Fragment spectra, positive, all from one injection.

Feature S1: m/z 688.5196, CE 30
1. 664.0167 (11)
2. 577.2479 (11)
3. 456.7361 (10)
4. 388.3487 (11)
5. 387.3368 (11)
6. 358.3101 (13) (C24H40NO+)
7. 214.2747 (14)
8. 177.1117 (17) (C8H17O4+)
9. 133.0856 (52) (C6H13O3+)
10. 89.0600 (100) (C4H9O2+)
What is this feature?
[M+NH4]+ of C34H70O12; a weak lead is CCCCCCCCCCCCOCCOCCOCCOCCOCCOCCOCCOCCOCCOCCOCCO or something close to it. Class: Organooxygen compounds. The spectrum may be mixed. Retention time: 14.0 min.
Possible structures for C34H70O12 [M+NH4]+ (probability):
  CCCCCCCCCCCCOCCOCCOCCOCCOCCOCCOCCOCCOCCOCCOCCO, p=0.38
  something else, p=0.62

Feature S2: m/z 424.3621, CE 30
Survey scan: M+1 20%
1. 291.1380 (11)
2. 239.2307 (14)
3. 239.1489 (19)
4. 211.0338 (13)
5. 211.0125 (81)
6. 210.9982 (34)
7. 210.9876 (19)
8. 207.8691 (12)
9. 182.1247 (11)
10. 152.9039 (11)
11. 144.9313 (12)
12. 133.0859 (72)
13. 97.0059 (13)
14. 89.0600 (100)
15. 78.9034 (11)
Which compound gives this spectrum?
Tentative composition C22H50NO6+. A better scan would help confirm this. Retention time: 14.0 min.

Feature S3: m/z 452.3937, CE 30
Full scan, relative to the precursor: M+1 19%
1. 386.1528 (7)
2. 239.1486 (18) (C10H23O6+)
3. 194.9396 (6)
4. 177.1117 (11)
5. 163.1325 (14) (C8H19O3+)
6. 156.0370 (7)
7. 151.0960 (8) (C6H15O4+)
8. 133.0857 (74)
9. 89.0600 (100)
10. 57.0704 (7) (C4H9+)
Identity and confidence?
[M+NH4]+ of C24H50O6; a weak lead is CCCCCCCCCCCCCCOCCOCCOCCOCCOCCO or something close to it. Class: Organooxygen compounds. Retention time: 14.0 min.
Possible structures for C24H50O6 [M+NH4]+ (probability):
  CCCCCCCCCCCCCCOCCOCCOCCOCCOCCO, p=0.42
  something else, p=0.58

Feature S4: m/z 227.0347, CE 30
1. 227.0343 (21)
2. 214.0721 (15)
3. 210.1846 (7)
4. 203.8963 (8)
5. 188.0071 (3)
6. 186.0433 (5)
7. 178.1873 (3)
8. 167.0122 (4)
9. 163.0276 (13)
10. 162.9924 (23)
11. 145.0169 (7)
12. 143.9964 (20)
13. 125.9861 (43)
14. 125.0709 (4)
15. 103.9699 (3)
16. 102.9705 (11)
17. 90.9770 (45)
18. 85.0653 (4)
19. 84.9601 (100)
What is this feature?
Likely inorganic or metal-containing ion. The spectrum may be mixed. Retention time: 14.0 min.

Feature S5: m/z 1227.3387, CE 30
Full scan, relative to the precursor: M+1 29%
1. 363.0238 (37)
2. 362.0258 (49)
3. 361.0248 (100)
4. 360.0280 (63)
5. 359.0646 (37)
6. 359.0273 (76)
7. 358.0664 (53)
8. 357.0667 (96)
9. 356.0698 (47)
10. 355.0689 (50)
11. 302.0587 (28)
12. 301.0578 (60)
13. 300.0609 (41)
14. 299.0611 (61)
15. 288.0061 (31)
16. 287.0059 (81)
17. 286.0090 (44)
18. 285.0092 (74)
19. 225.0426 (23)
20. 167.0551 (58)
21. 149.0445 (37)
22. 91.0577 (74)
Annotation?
Low-mass fragments fit 149.0445 C5H9O5+. Formula: undetermined. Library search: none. Retention time: 14.0 min.

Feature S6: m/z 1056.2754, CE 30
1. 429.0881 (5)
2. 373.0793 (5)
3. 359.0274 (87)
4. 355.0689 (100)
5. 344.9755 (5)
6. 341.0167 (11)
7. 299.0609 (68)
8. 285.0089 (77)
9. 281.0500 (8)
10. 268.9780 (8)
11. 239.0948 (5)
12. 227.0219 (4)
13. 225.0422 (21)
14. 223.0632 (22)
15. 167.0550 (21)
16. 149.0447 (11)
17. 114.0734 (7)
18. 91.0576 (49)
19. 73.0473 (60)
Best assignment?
Likely siloxane background ion. Retention time: 14.1 min.

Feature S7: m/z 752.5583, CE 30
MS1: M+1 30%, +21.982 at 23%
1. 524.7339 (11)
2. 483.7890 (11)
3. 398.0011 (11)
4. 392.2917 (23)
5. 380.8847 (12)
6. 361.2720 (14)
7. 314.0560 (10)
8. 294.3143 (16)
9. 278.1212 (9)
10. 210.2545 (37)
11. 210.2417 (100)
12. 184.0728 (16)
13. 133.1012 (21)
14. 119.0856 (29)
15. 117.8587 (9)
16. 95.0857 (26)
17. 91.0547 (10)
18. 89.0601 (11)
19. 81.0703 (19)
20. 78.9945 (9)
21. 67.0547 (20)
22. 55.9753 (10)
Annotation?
Composition C43H79NO7P+; not identified further. A better scan would help confirm this. Retention time: 14.1 min.

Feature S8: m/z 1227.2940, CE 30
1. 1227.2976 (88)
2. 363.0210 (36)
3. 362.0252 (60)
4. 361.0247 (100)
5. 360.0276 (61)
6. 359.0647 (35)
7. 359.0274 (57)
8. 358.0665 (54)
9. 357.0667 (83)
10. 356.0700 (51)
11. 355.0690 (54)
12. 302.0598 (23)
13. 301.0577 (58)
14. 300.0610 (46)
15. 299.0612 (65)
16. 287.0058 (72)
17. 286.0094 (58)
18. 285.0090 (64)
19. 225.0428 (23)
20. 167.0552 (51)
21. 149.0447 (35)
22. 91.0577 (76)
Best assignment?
Low-mass fragments fit 149.0447 C5H9O5+. Formula: undetermined. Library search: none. The spectrum may be mixed. Retention time: 14.1 min.

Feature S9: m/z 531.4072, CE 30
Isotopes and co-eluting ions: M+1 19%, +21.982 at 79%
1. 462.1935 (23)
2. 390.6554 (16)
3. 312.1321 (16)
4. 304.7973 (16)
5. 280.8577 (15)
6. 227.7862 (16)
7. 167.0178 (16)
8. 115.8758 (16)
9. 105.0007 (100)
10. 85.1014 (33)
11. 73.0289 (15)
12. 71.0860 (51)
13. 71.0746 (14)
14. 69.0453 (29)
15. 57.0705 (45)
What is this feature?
Low-mass fragments fit 85.1014 C6H13+, 73.0289 C3H5O2+, 71.0860 C5H11+, 69.0453 C3H5N2+. Formula: undetermined. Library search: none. Retention time: 14.1 min.

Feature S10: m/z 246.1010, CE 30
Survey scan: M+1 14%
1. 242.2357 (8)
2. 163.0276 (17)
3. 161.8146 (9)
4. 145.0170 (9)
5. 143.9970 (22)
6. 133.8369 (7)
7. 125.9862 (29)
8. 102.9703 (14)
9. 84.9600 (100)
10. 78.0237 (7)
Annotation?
Reads as calcium adduct ion (CaC9H20NO4+). Retention time: 14.1 min.

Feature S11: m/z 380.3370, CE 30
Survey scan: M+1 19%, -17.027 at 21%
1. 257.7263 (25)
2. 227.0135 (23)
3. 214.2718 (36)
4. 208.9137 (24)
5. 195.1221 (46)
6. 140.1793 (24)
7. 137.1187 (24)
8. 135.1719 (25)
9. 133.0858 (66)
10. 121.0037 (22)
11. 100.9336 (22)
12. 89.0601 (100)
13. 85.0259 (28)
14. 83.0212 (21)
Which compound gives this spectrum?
Likely 3,6,9,12-Tetraoxatetracosan-1-ol, CCCCCCCCCCCCOCCOCCOCCOCCO or a close isomer (C20H42O5, [M+NH4]+). Retention time: 14.1 min.

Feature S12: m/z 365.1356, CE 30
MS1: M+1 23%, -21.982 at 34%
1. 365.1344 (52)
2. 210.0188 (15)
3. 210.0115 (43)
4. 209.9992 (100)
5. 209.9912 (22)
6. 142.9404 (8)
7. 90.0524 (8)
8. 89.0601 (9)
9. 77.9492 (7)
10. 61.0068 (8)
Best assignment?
Tentative composition C20H22NaO5+. This ion alone may not settle the call. Much of the strong signal is not assigned to this ion. Retention time: 14.1 min.

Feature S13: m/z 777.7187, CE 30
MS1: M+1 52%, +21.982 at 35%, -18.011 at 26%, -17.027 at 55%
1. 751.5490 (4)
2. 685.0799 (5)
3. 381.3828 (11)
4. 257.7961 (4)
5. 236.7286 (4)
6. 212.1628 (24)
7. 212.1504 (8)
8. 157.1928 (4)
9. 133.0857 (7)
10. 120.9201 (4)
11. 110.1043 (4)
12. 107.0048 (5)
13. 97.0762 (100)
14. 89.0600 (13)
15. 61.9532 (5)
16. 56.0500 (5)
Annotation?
Low-mass fragments fit 133.0857 C6H13O3+, 97.0762 C5H9N2+, 89.0600 C4H9O2+. Formula: undetermined. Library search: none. Retention time: 14.2 min.

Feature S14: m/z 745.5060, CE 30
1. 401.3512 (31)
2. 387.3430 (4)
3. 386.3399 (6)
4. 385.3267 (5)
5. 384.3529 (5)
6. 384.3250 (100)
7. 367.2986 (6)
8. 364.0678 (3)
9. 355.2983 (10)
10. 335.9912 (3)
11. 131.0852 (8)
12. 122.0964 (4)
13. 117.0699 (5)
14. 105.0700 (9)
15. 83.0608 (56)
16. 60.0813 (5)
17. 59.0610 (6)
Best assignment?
Low-mass fragments fit 131.0852 C10H11+, 117.0699 C9H9+, 105.0700 C8H9+, 83.0608 C4H7N2+. Formula: undetermined. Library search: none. The spectrum may be mixed. Retention time: 14.2 min.

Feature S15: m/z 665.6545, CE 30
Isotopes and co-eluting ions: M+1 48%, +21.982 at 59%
1. 647.6439 (12) (C42H83N2O2+ (loss of H2O))
2. 497.2717 (7)
3. 384.3250 (100)
4. 383.3985 (79)
5. 381.3829 (87)
6. 367.2997 (8)
7. 366.3727 (18) (C24H48NO+)
8. 364.3566 (21) (C24H46NO+)
9. 355.2986 (31)
10. 201.1633 (7) (C15H21+)
11. 187.1480 (10) (C14H19+)
12. 173.1322 (10) (C13H17+)
13. 159.1163 (10) (C12H15+)
14. 145.1010 (19) (C11H13+)
15. 131.0853 (52) (C10H11+)
16. 122.0963 (9) (C8H12N+)
17. 117.1386 (9) (C6H17N2+)
18. 117.0699 (44) (C9H9+)
19. 105.0700 (70) (C8H9+)
20. 100.1123 (82) (C6H14N+)
21. 95.0857 (10) (C7H11+)
22. 83.0859 (7) (C6H11+)
What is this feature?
Likely formula C42H84N2O3 ([M+H]+, ion C42H85N2O3+). Retention time: 14.2 min.
Possible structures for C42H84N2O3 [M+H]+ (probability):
  CCCCCCCCCCCCCCCCCC(=O)NCCCCCCNC(=O)CCCCCCCCCCC(O)CCCCCC (in silico), p=0.11
  something else, p=0.89

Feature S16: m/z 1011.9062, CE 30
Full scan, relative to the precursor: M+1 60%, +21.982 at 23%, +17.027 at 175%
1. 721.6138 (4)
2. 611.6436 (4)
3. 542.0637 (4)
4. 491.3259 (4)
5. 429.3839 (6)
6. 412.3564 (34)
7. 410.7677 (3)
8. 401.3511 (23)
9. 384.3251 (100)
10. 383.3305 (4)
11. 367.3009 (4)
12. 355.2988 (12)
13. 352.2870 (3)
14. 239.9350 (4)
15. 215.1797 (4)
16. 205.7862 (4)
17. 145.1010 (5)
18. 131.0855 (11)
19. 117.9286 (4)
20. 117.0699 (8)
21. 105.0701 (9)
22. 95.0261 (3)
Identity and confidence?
Low-mass fragments fit 131.0855 C10H11+, 117.0699 C9H9+, 105.0701 C8H9+. Formula: undetermined. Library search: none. Retention time: 14.2 min.

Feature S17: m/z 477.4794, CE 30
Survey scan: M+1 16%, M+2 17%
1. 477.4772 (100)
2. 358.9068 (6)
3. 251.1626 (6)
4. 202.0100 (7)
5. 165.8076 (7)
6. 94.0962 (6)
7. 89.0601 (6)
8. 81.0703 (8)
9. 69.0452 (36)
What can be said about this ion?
Low-mass fragments fit 89.0601 C4H9O2+, 81.0703 C6H9+, 69.0452 C3H5N2+. Formula: undetermined. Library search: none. Retention time: 14.2 min.

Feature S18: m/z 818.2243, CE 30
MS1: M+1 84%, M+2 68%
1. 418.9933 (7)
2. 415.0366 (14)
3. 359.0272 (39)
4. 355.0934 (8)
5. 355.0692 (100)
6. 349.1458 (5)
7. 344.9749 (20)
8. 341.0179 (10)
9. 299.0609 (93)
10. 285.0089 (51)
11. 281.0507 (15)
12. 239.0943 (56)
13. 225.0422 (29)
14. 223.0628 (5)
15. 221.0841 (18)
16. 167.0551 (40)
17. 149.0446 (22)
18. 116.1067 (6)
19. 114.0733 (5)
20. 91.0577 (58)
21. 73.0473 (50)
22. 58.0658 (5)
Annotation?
Low-mass fragments fit 149.0446 C5H9O5+, 116.1067 C6H14NO+. Formula: undetermined. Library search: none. Retention time: 14.2 min.

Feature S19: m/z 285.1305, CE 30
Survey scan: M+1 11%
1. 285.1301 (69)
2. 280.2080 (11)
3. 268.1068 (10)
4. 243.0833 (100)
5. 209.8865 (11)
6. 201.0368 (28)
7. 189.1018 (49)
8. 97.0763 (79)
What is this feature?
Neutral losses: C3H6 to 243.0833. Formula: undetermined. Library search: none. Retention time: 14.3 min.

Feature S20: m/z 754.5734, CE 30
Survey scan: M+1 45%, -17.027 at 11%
1. 702.1489 (7)
2. 559.3439 (6)
3. 554.7703 (5)
4. 534.0117 (6)
5. 457.0667 (6)
6. 406.0107 (7)
7. 330.2790 (6) (C22H36NO+)
8. 305.7786 (6)
9. 210.0462 (100)
10. 203.8307 (6)
11. 185.0767 (8)
12. 184.0730 (78) (C5H15NO4P+)
13. 142.1776 (6)
14. 104.1073 (6) (C5H14NO+)
15. 97.0764 (17)
16. 91.1254 (5)
17. 85.1015 (46) (C6H13+)
18. 74.0970 (11) (C4H12N+)
19. 71.0860 (60) (C5H11+)
20. 69.9654 (6)
21. 57.0705 (52) (C4H9+)
22. 57.0342 (26) (C3H5O+)
Identity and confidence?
Tentative composition C43H81NO7P+. Class: Glycerophospholipids. Retention time: 14.3 min.

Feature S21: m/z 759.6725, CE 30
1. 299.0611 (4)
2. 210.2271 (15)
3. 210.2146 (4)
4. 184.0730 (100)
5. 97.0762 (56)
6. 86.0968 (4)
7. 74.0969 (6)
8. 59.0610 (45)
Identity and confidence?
Low-mass fragments fit 97.0762 C5H9N2+, 74.0969 C4H12N+. Formula: undetermined. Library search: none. The spectrum may be mixed. Retention time: 14.3 min.

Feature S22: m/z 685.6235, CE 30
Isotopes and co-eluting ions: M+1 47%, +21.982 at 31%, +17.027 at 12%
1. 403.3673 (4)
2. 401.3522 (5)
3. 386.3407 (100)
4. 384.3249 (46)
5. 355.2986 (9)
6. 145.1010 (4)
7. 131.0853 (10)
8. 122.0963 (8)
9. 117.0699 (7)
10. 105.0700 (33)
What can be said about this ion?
Tentative composition C44H81N2O3+. Retention time: 14.3 min.

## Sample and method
MS platform: Thermo Q Exactive HF-X Orbitrap
Run details: method: reversed phase C30, polarity switching; run type: pooled QC; chromatography: Reversed phase; Thermo Accucore C30 (150 x 2.1 mm, 2.6 µm); material: Blood (plasma); sample source: Plasma VLDL Fraction; sec fraction: QC Pool
Data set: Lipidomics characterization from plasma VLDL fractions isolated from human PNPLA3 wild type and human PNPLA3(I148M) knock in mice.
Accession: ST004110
